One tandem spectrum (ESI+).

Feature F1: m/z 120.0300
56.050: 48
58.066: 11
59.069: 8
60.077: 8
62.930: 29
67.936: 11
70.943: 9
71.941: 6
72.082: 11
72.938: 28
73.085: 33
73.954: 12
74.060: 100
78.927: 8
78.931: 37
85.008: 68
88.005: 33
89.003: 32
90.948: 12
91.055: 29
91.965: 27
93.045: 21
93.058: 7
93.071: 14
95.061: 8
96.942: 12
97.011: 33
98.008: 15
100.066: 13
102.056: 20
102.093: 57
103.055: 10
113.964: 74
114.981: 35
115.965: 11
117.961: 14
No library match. No formula scored well. RT 7.8 min.

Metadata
Organism: Mus musculus
Mass spectrometer: Q Exactive
Method: RPLC positive mode Q Exactive
Medium: high-fat diet
Material: feces
Time: age 13 weeks
Health: obstructive sleep apnea model
Treatment: intermittent hypoxia and hypercapnia
Genotype: Ldlr knockout
Data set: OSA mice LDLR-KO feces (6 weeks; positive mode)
